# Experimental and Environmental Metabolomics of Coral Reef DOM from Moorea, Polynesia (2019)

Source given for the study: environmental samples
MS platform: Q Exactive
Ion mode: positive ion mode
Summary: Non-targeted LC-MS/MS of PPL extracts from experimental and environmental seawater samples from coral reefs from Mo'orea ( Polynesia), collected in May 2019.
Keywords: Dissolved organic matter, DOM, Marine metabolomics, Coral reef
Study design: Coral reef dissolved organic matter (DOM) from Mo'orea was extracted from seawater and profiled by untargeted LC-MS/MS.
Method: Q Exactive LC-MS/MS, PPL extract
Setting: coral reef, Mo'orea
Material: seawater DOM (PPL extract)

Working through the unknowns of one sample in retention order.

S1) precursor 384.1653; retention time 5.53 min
349.165 100
349.128 92 C18H21O7+
331.155 78
367.139 75 C18H23O8+
303.159 62
367.177 60
303.123 54 C17H19O5+
321.134 53 C17H21O6+
285.149 39
331.117 38 C18H19O6+
321.170 29
313.144 29
275.128 28 C16H19O4+
257.117 28 C16H17O3+
229.123 27 C15H17O2+
243.138 26 C16H19O2+
289.144 25 C17H21O4+
257.154 24 C17H21O2+
289.108 23 C16H17O5+
271.133 22 C17H19O3+
215.107 21 C14H15O2+
285.113 21 C17H17O4+
245.118 18 C15H17O3+
243.102 18 C15H15O3+
171.117 18 C13H15+
259.133 18 C16H19O3+
261.113 18 C15H17O4+
203.107 17 C13H15O2+
231.138 16 C15H19O2+
217.123 16 C14H17O2+
335.113 16 C17H19O7+
384.165 16 precursor
307.154 16 C17H23O5+
157.101 15 C12H13+
199.112 14 C14H15O+
101.060 14 C5H9O2+
Result: C18H26NO8+; most likely C18H22O8 as [M+NH4]+. No structure assigned.

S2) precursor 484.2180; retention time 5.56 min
449.186 100
431.170 80 C23H27O8+
403.176 61 C22H27O7+
385.165 52 C22H25O6+
413.154 38
371.149 35 C21H23O6+
339.159 31 C21H23O4+
467.203 30
357.170 30 C21H25O5+
325.144 30 C20H21O4+
343.155 30 C20H23O5+
403.137 29
389.162 28
421.195 28 C18H31NO10+•
367.155 27 C22H23O5+
353.139 27 C21H21O5+
297.149 25
399.144 23 C22H23O7+
109.065 23 C7H9O+
417.159 22
283.133 22
449.136 22
135.081 21 C9H11O+
215.107 20 C14H15O2+
329.139 20
343.118 20
241.123 20 C16H17O2+
311.128 19
107.086 19 C8H11+
357.133 19 C20H21O6+
83.049 19 C5H7O+
227.108 19 C15H15O2+
95.049 19 C6H7O+
375.143 19
119.086 19 C9H11+
311.165 19 C20H23O3+
Result: Ion formula C23H34NO10+; adduct and structure open.

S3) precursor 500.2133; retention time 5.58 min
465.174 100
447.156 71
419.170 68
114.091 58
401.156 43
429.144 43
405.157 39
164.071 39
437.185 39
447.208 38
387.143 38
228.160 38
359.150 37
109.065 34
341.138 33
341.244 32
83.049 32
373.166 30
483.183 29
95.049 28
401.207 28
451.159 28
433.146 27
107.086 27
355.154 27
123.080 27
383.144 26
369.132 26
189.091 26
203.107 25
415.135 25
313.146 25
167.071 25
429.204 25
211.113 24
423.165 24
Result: Ion formula C23H34NO11+; adduct and structure open.

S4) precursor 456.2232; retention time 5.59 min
421.149 100
403.177 67 C22H27O7+
375.144 64 C20H23O7+
421.190 62
403.138 57
393.155 52 C20H25O8+
439.152 50
357.171 49 C21H25O5+
375.182 47 C21H27O6+
385.165 40 C22H25O6+
329.139 40 C19H21O5+
357.133 38 C20H21O6+
361.128 37 C19H21O7+
343.155 36 C20H23O5+
315.123 34
343.118 32 C19H19O6+
329.175 29 C20H25O4+
347.150 28 C19H23O6+
301.144 27
361.166 27 C20H25O6+
339.160 26 C21H23O4+
283.133 26
241.123 25 C16H17O2+
297.113 25
99.044 25 C5H7O2+
269.118 24
297.149 24 C19H21O3+
311.128 23 C19H19O4+
315.159 23 C19H23O4+
287.129 23
271.134 23
311.165 23 C20H23O3+
325.144 22 C20H21O4+
389.116 22
333.134 21
407.128 21
Result: C22H34NO9+; most likely C22H30O9 as [M+NH4]+. No structure assigned.

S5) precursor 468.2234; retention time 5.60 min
115.075 100 C6H11O2+
129.018 13 C5H5O4+
433.193 13
433.149 12
415.178 12
183.066 11 C9H11O4+
387.143 8 C21H23O7+
387.183 8
369.171 7 C22H25O5+
451.149 7
415.137 7
405.150 6
361.148 6
369.133 6 C21H21O6+
157.013 6 C6H5O5+
397.167 5
341.139 5 C20H21O5+
327.160 5 C20H23O4+
359.150 5 C20H23O6+
211.060 5 C10H11O5+
355.155 5 C21H23O5+
351.160 5 C22H23O4+
327.123 4
301.129 4 C14H21O7+
451.204 4
313.144 4
341.176 4 C21H25O4+
295.133 4
201.076 4
299.129 4
373.128 4
309.149 4
253.123 4
229.069 4
281.154 4
267.138 4
Result: C23H34NO9+; most likely C23H30O9 as [M+NH4]+. No structure assigned. This scan alone may not settle the call.

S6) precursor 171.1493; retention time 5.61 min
171.149 100 precursor
89.071 76 C3H9N2O+
83.086 13 C6H11+
Result: C9H19N2O+; most likely C9H18N2O as [M+H]+. No structure assigned.
Chance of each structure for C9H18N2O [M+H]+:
- 2-amino-N-cyclohexylpropanamide, CC(N)C(=O)NC1CCCCC1 (0.08)
- 2-(methylamino)-N-(1-methylcyclopentyl)acetamide, CNCC(=O)NC1(C)CCCC1 (0.04)
- 1-Cyclohexyl-3-ethylurea, CCNC(=O)NC1CCCCC1 (0.04)
- not listed (0.84)

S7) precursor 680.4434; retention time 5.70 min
89.060 100 C4H9O2+
133.086 74 C6H13O3+
99.081 21 C6H11O+
177.112 18 C8H17O4+
87.044 18 C4H7O2+
143.107 12 C8H15O2+
81.070 9 C6H9+
663.417 7 C30H63O15+
187.133 7 C10H19O3+
131.070 5 C6H11O3+
113.096 4
231.159 3
239.149 3
175.097 3
283.175 3
107.070 2
195.123 2
221.138 2
327.202 2
83.086 2
151.097 2
85.065 2
103.075 2
117.091 2
275.185 1
125.096 1
99.044 1
141.091 1
79.054 1
Result: [M+NH4]+ of C30H62O15; a weak lead is OCCOCCOCCOCCOCCOCCOCCCCOCCOCCOCCOCCOCCOCCOCCO or something close to it. Likely class: Organooxygen compounds.
Chance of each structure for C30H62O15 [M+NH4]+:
- CCOCCOCCOCCOCCOCCOCCOCCOCCOCCOCCOCCOCCOCCOCCO (0.30)
- OCCOCCOCCOCCOCCOCCOCCCCOCCOCCOCCOCCOCCOCCOCCO (0.17)
- not listed (0.53)

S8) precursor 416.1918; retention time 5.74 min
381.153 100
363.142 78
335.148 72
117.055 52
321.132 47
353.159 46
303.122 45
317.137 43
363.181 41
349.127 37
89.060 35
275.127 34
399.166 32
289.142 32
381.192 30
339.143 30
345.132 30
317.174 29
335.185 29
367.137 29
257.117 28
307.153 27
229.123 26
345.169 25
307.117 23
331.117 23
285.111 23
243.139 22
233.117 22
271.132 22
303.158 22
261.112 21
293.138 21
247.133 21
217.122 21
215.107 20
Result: C19H30NO9+; most likely C19H26O9 as [M+NH4]+. No structure assigned.

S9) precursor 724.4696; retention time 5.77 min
89.060 100 C4H9O2+
133.086 73 C6H13O3+
99.081 19 C6H11O+
177.112 18 C8H17O4+
87.044 18 C4H7O2+
707.443 8 C32H67O16+
143.107 6 C8H15O2+
81.070 6 C6H9+
131.070 5 C6H11O3+
283.176 4 C12H27O7+
113.096 4 C7H13O+
239.149 4
327.202 3
175.097 3
187.133 3
221.138 3
117.091 2
231.159 2
195.123 2
107.070 2
371.226 2
85.065 1
151.097 1
103.076 1
141.091 1
125.096 1
83.086 1
Result: C32H70NO16+; most likely C32H66O16 as [M+NH4]+. No structure assigned. Likely class: Organooxygen compounds.

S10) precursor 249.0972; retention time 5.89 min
129.018 100 C5H5O4+
157.013 49
139.003 34
185.081 12 C9H13O4+
147.029 10 C5H7O5+
111.008 9 C5H3O3+
231.138 3
203.107 2
161.096 2
165.055 2
189.091 2
231.103 2
221.117 2
193.050 2
175.112 2
203.143 2
119.086 2
87.008 2
189.128 1
105.070 1
147.081 1
133.101 1
145.101 1
109.065 1
157.101 1
143.085 1
175.075 1
175.024 1
189.055 1
213.127 1
115.003 1
Result: [M+H]+ of C10H16O7; a weak lead is 2-(2-butoxy-2-oxoethyl)-2-hydroxybutanedioic acid, CCCCOC(=O)CC(O)(CC(=O)O)C(=O)O or something close to it. Likely class: Carboxylic acids and derivatives.
Chance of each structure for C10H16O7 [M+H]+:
- 2-(2-butoxy-2-oxoethyl)-2-hydroxybutanedioic acid, CCCCOC(=O)CC(O)(CC(=O)O)C(=O)O (0.46)
- not listed (0.54)

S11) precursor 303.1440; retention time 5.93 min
129.018 100 C5H5O4+
257.129 65
243.159 46
185.081 36 C9H13O4+
285.123 33
157.013 22 C6H5O5+
183.066 15 C9H11O4+
267.159 13
229.136 12
268.163 11
243.113 10
139.003 10
225.148 10 C13H21O3+
121.101 9 C9H13+
139.112 8 C9H15O+
107.086 8 C8H11+
207.138 7 C13H19O2+
250.152 7
147.029 6 C5H7O5+
123.081 6 C8H11O+
222.157 6
167.107 6 C10H15O2+
204.147 5
125.096 5 C8H13O+
203.091 5 C9H15O5+
95.086 5 C7H11+
83.049 5 C5H7O+
119.085 4 C9H11+
149.096 4 C10H13O+
147.081 4
111.008 4
151.112 4
165.091 4
109.065 4
243.139 4
183.117 4
Result: C14H23O7+; most likely C14H22O7 as [M+H]+. No structure assigned.

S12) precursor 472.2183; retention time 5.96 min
437.186 100
419.169 83
391.178 68
373.165 61 C21H25O6+
359.149 54 C20H23O6+
377.162 46
405.156 43 C21H25O8+
331.154 41 C19H23O5+
401.155 37
345.170 37 C20H25O5+
313.143 36 C19H21O4+
341.139 34 C20H21O5+
387.144 31 C21H23O7+
409.193 31
355.154 30 C21H23O5+
271.133 30
327.160 28 C20H23O4+
109.065 28 C7H9O+
455.198 27
423.172 26
135.081 25 C9H11O+
401.206 25 C19H31NO8+•
119.086 25 C9H11+
95.049 24 C6H7O+
187.112 24 C13H15O+
107.086 24 C8H11+
317.139 24
299.128 24
161.096 23 C11H13O+
257.118 23 C16H17O3+
363.144 23 C19H23O7+
345.133 23 C19H21O6+
123.081 23 C8H11O+
125.060 23 C7H9O2+
177.091 23 C11H13O2+
215.107 23 C14H15O2+
Result: Ion formula C22H34NO10+; adduct and structure open.

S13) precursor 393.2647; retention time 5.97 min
89.060 100
133.086 65
87.044 15 C4H7O2+
177.112 14
99.081 13 C6H11O+
375.183 12
81.070 11 C6H9+
357.171 10
375.144 9
329.176 7
347.150 7
283.173 7
195.120 7
143.107 7 C8H15O2+
329.139 7
255.138 7
109.065 6 C7H9O+
107.085 6 C8H11+
297.149 6
241.123 6
157.101 6 C12H13+
311.165 6
145.101 6 C11H13+
119.086 6 C9H11+
269.154 6
283.133 6
239.146 6
376.180 6
269.118 6
105.070 6 C8H9+
315.160 5
315.124 5
135.081 5 C9H11O+
159.081 5 C11H11O+
171.117 5 C13H15+
187.113 5 C13H15O+
Result: Ion formula probably C23H37O5+.

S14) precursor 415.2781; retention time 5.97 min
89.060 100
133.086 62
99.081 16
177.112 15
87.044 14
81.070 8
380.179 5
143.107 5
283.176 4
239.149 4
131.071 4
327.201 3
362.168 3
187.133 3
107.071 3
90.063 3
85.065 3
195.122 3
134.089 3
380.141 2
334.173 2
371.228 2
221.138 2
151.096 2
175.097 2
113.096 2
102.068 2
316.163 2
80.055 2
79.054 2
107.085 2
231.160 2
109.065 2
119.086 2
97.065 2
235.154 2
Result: Small ions: 133.086 C6H13O3+, 99.081 C6H11O+, 89.060 C4H9O2+, 87.044 C4H7O2+, 81.070 C6H9+. Possible markers: 133.086 (polyethylene glycol unit), 89.060 (polyethylene glycol unit). No formula scored well. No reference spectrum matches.

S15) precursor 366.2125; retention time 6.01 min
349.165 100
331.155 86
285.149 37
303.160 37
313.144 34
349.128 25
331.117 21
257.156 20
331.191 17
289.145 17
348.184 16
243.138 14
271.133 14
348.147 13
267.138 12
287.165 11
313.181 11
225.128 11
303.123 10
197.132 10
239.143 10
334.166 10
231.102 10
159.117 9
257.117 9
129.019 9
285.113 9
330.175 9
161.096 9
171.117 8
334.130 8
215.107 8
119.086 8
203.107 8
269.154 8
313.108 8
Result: Ion formula probably C16H32NO8+. This ion alone may not settle the call. Much of the strong signal is not assigned to this ion.

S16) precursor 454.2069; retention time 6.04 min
419.168 100
401.159 64 C22H25O7+
373.165 62 C21H25O6+
437.182 58 C22H29O9+
355.154 44 C21H23O5+
391.176 42 C21H27O7+
265.120 42
359.149 39 C20H23O6+
401.199 37
327.160 37 C20H23O4+
313.144 33 C19H21O4+
341.139 33 C20H21O5+
383.149 26 C22H23O6+
355.192 25
345.170 25 C20H25O5+
377.161 24 C20H25O7+
419.212 23
373.203 23
309.149 23 C20H21O3+
405.155 22 C21H25O8+
383.187 21
173.096 21 C12H13O+
387.145 21 C21H23O7+
454.207 21 precursor
267.138 21
295.134 20 C19H19O3+
255.139 20 C17H19O2+
331.155 18 C19H23O5+
271.133 17 C17H19O3+
281.154 17 C19H21O2+
285.149 17 C18H21O3+
107.086 17 C8H11+
311.165 17 C20H23O3+
391.137 17
345.133 17 C19H21O6+
135.081 17 C9H11O+
Result: C22H32NO9+; most likely C22H28O9 as [M+NH4]+. No structure assigned.
